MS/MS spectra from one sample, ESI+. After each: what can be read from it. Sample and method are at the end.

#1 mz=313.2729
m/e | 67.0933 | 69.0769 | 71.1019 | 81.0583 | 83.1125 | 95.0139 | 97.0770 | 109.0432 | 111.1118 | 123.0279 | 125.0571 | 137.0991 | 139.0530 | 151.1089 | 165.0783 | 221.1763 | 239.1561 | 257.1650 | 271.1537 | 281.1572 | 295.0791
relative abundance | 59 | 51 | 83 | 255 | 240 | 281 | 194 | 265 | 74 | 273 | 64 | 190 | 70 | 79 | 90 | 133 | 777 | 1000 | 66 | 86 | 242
Ion formula C19H37O3+; adduct and structure open. This scan alone may not settle the call. Much of the strong signal is not assigned to this ion. Elutes at 579 s.

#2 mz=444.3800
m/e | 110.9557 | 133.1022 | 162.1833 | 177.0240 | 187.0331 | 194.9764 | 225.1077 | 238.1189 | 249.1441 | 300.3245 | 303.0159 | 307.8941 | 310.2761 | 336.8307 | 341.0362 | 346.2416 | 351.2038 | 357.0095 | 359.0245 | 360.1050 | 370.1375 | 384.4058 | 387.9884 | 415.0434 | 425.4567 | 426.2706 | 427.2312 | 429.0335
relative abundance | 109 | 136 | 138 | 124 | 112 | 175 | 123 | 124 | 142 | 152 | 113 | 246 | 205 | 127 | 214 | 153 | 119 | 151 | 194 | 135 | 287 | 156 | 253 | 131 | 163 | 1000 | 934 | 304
Likely siloxane background ion. This scan alone may not settle the call. Confidence 0.89. Elutes at 581 s.

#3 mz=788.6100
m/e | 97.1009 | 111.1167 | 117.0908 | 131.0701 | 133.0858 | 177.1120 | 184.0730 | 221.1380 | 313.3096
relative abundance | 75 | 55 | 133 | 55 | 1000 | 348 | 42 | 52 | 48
annotation | C7H13+ | C8H15+ | C6H13O2+ | C6H11O3+ | C6H13O3+ | C8H17O4+ | - | C10H21O5+ | C20H41O2+
Tentatively CCCCCCCCCCCCCCCCOCCOCCOCCOCCOCCOCCOCCOCCOCCOCCOCCOCCO or a related isomer (C40H82O13, [M+NH4]+). Confidence 0.58. Elutes at 582 s.
Structure candidates for C40H82O13 [M+NH4]+, most likely first: 58% CCCCCCCCCCCCCCCCOCCOCCOCCOCCOCCOCCOCCOCCOCCOCCOCCOCCO; 4% CCCCCCCCC(CCCCCC)COCCOCCOCCOCCOCCOCCOCCOCCOCCOCCOCCOCCO; 38% none of these

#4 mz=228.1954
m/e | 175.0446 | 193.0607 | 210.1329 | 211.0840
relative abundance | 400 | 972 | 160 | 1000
Best ion formula, uncertain: C13H26NO2+. This scan alone may not settle the call. Much of the strong signal is not assigned to this ion. Elutes at 585 s.

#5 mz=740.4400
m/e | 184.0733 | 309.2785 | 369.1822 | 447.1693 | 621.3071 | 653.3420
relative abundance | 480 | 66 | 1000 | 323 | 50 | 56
Formula candidates: C48H58N3O4+, score 0.08. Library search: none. Elutes at 585 s.

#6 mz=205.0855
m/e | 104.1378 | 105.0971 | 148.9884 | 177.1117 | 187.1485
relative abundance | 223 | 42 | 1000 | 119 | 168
Best ion formula, uncertain: C12H13O3+. This scan alone may not settle the call. Much of the strong signal is not assigned to this ion. Elutes at 589 s.

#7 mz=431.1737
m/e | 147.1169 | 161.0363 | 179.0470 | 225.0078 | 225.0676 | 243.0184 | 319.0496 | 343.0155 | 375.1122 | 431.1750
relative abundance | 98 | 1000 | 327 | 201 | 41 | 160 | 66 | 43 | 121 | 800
annotation | C11H15+ | C6H10O3P+ | - | C6H11O5P2+ | C11H14O3P+ | C6H13O6P2+ | C12H17O6P2+ | - | C16H25O6P2+ loss of C4H8 | C20H33O6P2+ precursor
Best ion formula, uncertain: C20H33O6P2+. Confidence 0.52. Elutes at 592 s.
Structure candidates for C20H32O6P2 [M+H]+, most likely first: 18% COP1OCC2(CO1)COP(Oc1ccc(C(C)(C)C)cc1C(C)(C)C)OC2 (in silico); 82% none of these

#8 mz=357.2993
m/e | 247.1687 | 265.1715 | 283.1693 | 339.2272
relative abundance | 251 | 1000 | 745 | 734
Ion formula C21H41O4+; adduct and structure open. This scan alone may not settle the call. Much of the strong signal is not assigned to this ion. Elutes at 595 s.

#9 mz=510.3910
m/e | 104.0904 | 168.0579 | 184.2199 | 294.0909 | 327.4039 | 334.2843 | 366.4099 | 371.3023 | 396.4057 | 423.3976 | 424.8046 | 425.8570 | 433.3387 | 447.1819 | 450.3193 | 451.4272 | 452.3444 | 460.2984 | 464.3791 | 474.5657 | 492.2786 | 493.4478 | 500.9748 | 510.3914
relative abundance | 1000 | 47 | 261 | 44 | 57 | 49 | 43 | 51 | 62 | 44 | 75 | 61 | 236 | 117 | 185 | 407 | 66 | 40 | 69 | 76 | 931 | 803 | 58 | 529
Best ion formula, uncertain: C26H57NO6P+. This scan alone may not settle the call. Elutes at 603 s.

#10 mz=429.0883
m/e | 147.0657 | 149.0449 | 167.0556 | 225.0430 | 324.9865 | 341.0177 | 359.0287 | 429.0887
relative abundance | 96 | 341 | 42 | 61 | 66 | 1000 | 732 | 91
Likely siloxane background ion. Confidence 0.95. Elutes at 607 s.

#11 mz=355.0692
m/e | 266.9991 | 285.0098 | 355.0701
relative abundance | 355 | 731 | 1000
Likely siloxane background ion. Confidence 0.95. Elutes at 609 s.

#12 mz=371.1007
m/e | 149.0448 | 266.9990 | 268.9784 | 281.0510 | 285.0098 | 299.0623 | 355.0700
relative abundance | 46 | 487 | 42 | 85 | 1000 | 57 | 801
Likely siloxane background ion. This scan alone may not settle the call. Confidence 0.93. Elutes at 609 s.

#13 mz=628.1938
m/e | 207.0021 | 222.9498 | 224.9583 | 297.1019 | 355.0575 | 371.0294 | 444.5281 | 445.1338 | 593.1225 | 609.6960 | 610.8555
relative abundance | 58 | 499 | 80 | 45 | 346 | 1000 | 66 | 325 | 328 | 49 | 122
Likely siloxane background ion. This scan alone may not settle the call. Confidence 0.93. Elutes at 614 s.

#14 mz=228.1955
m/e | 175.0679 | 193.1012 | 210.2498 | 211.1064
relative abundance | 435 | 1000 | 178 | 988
Best ion formula, uncertain: C13H26NO2+. This scan alone may not settle the call. Much of the strong signal is not assigned to this ion. Elutes at 616 s.

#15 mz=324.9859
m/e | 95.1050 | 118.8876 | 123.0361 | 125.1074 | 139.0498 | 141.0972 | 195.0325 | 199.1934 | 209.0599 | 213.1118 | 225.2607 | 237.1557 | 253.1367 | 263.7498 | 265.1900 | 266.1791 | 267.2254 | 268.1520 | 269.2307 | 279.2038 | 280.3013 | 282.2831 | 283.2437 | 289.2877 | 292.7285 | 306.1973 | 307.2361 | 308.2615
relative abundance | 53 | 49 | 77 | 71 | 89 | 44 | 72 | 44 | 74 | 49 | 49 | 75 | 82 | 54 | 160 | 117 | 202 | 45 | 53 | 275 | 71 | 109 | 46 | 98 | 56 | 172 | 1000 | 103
No confident formula. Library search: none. Elutes at 617 s.

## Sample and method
Acquired on: LTQ Velos ETD
Run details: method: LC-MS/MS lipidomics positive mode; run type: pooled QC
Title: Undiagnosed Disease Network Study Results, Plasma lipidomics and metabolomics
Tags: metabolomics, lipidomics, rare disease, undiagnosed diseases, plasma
